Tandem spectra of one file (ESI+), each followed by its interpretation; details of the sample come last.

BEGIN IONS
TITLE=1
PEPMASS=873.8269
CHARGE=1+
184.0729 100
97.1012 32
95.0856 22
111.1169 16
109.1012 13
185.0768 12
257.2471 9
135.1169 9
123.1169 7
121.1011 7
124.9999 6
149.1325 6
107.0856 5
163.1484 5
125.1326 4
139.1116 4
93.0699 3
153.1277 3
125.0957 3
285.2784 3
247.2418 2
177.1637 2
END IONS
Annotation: Fragments with one fitting formula: 149.1325 C11H17+, 135.1169 C10H15+, 123.1169 C9H15+, 121.1011 C9H13+, 111.1169 C8H15+, 109.1012 C8H13+, 107.0856 C8H11+, 97.1012 C7H13+, 95.0856 C7H11+. tR 72.5 min.

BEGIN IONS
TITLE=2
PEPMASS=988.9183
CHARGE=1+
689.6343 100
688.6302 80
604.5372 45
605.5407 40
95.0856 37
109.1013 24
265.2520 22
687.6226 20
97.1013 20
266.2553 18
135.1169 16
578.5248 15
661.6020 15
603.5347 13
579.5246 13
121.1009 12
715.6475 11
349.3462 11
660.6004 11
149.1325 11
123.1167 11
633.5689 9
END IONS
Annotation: The ion is C63H120NO6+. The selected precursor is its M+2 isotope peak. tR 72.6 min.

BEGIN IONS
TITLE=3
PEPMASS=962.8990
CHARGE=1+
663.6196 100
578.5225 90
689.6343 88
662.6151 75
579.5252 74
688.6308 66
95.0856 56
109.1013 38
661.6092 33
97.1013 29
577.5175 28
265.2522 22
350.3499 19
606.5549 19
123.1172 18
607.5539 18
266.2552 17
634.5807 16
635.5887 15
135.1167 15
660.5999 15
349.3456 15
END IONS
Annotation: Fragments with one fitting formula: 135.1167 C10H15+, 123.1172 C9H15+, 109.1013 C8H13+, 97.1013 C7H13+, 95.0856 C7H11+. tR 72.6 min.

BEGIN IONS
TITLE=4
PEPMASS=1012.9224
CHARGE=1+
713.6705 100 C47H87NO3+•
995.9509 59
603.5532 48 C36H75O6+
685.6233 20
631.5765 17
629.5928 8
994.9495 8
977.8894 7 C65H117O5+ loss of H2O + NH3
690.7921 6
687.6591 6
689.6775 4
715.7554 4
691.7708 4
601.5648 3
657.7473 3
714.5172 3
711.6903 3
994.1434 2
710.6937 2
659.7590 2
996.6874 2
739.7614 2
END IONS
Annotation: Tentative composition C65H122NO6+. tR 72.6 min.

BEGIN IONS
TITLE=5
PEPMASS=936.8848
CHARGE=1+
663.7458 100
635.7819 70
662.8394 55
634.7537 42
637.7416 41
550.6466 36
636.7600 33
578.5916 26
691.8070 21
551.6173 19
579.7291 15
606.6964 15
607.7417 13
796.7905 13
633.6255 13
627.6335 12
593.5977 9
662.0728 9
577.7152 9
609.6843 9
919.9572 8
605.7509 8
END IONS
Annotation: Tentative composition C59H116NO6+. The selected precursor is its M+2 isotope peak. tR 72.7 min.

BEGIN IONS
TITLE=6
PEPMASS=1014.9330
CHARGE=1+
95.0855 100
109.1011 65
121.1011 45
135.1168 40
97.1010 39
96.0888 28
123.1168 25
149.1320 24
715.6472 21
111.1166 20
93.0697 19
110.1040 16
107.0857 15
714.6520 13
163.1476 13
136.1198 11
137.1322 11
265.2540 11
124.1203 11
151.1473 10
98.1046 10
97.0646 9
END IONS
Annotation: Tentative composition C65H122NO6+. The selected precursor is its M+2 isotope peak. tR 72.7 min.

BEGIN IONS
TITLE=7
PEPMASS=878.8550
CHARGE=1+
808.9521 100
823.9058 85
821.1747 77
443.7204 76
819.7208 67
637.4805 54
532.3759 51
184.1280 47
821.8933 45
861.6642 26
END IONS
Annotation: Tentative composition C56H112NO5+. This scan alone may not settle the call. tR 72.8 min.

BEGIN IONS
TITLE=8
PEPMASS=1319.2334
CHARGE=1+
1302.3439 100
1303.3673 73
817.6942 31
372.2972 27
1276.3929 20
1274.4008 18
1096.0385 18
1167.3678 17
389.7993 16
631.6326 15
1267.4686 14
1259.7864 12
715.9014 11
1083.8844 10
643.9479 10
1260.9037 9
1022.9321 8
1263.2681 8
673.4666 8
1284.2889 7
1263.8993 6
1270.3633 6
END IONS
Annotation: The ion is C90H160NO4+. This ion alone may not settle the call. Some main peaks are unassigned, so the spectrum may be mixed. tR 72.8 min.

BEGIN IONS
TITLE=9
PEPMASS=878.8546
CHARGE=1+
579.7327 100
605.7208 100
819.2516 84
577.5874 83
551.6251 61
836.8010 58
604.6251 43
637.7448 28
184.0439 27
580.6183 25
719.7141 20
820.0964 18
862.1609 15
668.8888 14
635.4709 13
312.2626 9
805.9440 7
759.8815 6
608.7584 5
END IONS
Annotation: Tentative composition C56H112NO5+. This scan alone may not settle the call. tR 72.8 min.

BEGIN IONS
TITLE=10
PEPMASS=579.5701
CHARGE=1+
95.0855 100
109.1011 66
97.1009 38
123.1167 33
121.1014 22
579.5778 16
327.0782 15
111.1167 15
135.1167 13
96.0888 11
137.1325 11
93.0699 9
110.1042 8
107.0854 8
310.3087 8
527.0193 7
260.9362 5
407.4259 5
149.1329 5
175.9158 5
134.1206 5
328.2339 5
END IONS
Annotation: Candidate ion formulas, none certain: C38H75O3+ (72% of fragment height). The first would be C38H74O3 as [M+H]+. Under C38H75O3+: main product ions: 407.4259 C28H55O+, 149.1329 C11H17+, 137.1325 C10H17+, 135.1167 C10H15+, 123.1167 C9H15+, 121.1014 C9H13+, 111.1167 C8H15+, 109.1011 C8H13+, 107.0854 C8H11+, 97.1009 C7H13+, 95.0855 C7H11+, 93.0699 C7H9+. tR 72.9 min.

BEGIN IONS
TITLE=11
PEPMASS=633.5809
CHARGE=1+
95.0855 100 C7H11+
109.1011 67 C8H13+
97.1012 51 C7H13+
121.1011 29 C9H13+
135.1167 27 C10H15+
123.1167 24 C9H15+
111.1167 18 C8H15+
93.0699 16 C7H9+
107.0856 13 C8H11+
137.1323 10 C10H17+
149.1322 9 C11H17+
151.1484 5 C11H19+
163.1478 5 C12H19+
99.0806 4 C6H11O+
139.1121 4
321.3176 3
97.0655 3
165.1631 3
621.0507 3
247.2417 3
179.1784 2
111.0808 2
END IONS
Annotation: Tentative composition C41H77O4+. tR 73.0 min.

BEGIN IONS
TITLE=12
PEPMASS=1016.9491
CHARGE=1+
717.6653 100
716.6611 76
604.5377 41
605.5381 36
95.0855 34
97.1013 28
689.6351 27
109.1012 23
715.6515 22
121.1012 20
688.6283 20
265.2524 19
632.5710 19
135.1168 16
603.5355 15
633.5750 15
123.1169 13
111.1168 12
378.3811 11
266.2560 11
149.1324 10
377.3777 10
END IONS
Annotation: Tentative composition C65H124NO6+. The selected precursor is its M+2 isotope peak. tR 73.2 min.

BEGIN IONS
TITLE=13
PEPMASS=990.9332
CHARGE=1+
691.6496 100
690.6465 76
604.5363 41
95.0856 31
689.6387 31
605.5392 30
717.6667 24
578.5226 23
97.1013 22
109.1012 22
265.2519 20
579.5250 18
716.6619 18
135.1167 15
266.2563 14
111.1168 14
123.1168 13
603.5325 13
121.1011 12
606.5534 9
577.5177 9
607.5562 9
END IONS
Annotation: Fragments with one fitting formula: 135.1167 C10H15+, 123.1168 C9H15+, 121.1011 C9H13+, 111.1168 C8H15+, 109.1012 C8H13+, 97.1013 C7H13+, 95.0856 C7H11+. tR 73.3 min.

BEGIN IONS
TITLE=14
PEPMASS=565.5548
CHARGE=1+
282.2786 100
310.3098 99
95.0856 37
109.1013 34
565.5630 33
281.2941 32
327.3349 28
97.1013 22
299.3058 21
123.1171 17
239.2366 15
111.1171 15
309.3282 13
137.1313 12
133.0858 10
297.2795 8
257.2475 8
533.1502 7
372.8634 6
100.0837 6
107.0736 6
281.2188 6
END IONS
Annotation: Fragments with one fitting formula: 123.1171 C9H15+, 111.1171 C8H15+, 109.1013 C8H13+, 97.1013 C7H13+, 95.0856 C7H11+. tR 73.3 min.

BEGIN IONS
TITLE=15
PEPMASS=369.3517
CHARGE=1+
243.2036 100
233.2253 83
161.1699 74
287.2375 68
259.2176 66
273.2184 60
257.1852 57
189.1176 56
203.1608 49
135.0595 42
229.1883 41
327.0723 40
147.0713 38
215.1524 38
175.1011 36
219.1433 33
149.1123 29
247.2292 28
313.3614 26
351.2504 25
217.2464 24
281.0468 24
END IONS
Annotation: The ion is C27H45+. This scan alone may not settle the call. Some main peaks are unassigned, so the spectrum may be mixed. tR 73.3 min.

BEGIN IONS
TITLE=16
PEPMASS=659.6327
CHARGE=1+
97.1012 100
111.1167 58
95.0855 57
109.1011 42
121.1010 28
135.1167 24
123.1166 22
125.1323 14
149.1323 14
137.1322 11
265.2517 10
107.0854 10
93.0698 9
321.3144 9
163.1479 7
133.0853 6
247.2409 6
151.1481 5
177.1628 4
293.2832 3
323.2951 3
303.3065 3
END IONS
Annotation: Candidate ion formulas, none certain: C44H83O3+ (100% of fragment height). Under C44H83O3+: main product ions: 321.3144 C22H41O+, 265.2517 C18H33O+, 247.2409 C18H31+, 177.1628 C13H21+, 163.1479 C12H19+, 151.1481 C11H19+, 149.1323 C11H17+, 137.1322 C10H17+, 135.1167 C10H15+, 125.1323 C9H17+, 123.1166 C9H15+, 121.1010 C9H13+, 111.1167 C8H15+, 109.1011 C8H13+, 107.0854 C8H11+, 97.1012 C7H13+, 95.0855 C7H11+, 93.0698 C7H9+. tR 73.4 min.

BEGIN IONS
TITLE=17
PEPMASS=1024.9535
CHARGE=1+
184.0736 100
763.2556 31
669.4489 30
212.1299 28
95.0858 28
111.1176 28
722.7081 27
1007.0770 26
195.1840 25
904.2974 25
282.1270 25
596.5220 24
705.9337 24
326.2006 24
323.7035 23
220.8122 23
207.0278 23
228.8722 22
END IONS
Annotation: Fragments with one fitting formula: 111.1176 C8H15+, 95.0858 C7H11+. tR 73.5 min.

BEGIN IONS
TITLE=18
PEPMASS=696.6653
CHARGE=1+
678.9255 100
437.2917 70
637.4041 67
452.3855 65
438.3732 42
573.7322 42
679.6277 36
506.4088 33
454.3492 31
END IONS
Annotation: Tentative composition C47H86NO2+. This scan alone may not settle the call. tR 73.6 min.

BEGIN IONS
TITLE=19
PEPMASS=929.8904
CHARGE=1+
97.1012 100 C7H13+
257.2472 88 C16H33O2+
111.1168 71 C8H15+
95.0855 45 C7H11+
109.1011 31 C8H13+
135.1166 28 C10H15+
121.1010 27 C9H13+
265.2522 25 C18H33O+
149.1324 24 C11H17+
247.2418 22 C18H31+
123.1168 21 C9H15+
125.1324 19 C9H17+
139.1118 16 C9H15O+
163.1479 16 C12H19+
577.5183 12 C37H69O4+
125.0962 12 C8H13O+
153.1275 12 C10H17O+
167.1427 11 C11H19O+
177.1636 11 C13H21+
137.1322 10 C10H17+
673.6453 9 C45H85O3+
107.0856 9 C8H11+
END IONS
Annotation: Ion C61H117O5+, likely [M+H]+ of C61H116O5; structure open. tR 73.6 min.

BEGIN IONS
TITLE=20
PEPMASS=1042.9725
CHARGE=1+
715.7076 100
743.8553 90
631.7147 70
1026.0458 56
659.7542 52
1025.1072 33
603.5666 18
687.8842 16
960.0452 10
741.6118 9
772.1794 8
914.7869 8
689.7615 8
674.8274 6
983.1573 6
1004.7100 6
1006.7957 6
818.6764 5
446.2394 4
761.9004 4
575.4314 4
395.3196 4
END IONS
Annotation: Tentative composition C67H128NO6+. tR 73.7 min.

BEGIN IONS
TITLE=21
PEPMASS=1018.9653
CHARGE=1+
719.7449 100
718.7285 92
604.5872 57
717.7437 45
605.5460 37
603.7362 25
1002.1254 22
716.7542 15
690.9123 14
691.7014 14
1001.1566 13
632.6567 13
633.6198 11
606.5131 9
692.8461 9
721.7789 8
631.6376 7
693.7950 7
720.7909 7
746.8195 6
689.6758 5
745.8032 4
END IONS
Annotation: Tentative composition C65H126NO6+. The selected precursor is its M+2 isotope peak. tR 74.0 min.

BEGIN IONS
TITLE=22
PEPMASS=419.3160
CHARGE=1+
149.0230 100 C8H5O3+
135.0802 14 C9H11O+
419.3201 13 C26H43O4+ precursor
95.0855 6 C7H11+
111.0916 6
401.3776 5
401.2348 4
123.1162 4
322.8621 4
397.4499 4
411.8163 4
END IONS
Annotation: Ion C26H43O4+, likely [M+H]+ of C26H42O4; structure open. tR 74.0 min.
Structure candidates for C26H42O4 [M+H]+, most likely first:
  Diisononyl phthalate, CC(C)CCCCCCOC(=O)c1ccccc1C(=O)OCCCCCCC(C)C (0.18)
  Octyl decyl phthalate, CCCCCCCCCCOC(=O)c1ccccc1C(=O)OCCCCCCCC (0.06)
  1-O-dodecyl 2-O-(4-methylpentyl) benzene-1,2-dicarboxylate, CCCCCCCCCCCCOC(=O)c1ccccc1C(=O)OCCCC(C)C (0.04)
  Dinonyl phthalate, CCCCCCCCCOC(=O)c1ccccc1C(=O)OCCCCCCCCC (0.04)
  Di(2-nonyl) phthalate, CCCCCCCC(C)OC(=O)c1ccccc1C(=O)OC(C)CCCCCCC (0.03)
  something else (0.65)

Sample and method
Sample origin: Homo sapiens
Instrument: LTQ Orbitrap Velos
Treatment: pandemic H1N1 influenza virus (Cal04)
Strain: Calu-3
Extract: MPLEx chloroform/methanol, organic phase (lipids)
Time: 24 h
Method: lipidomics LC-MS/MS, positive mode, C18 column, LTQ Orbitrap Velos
Material: cultured lung cells, lipid extract
Dataset: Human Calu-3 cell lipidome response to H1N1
Keywords: omics, lipidomics, H7N9
Repository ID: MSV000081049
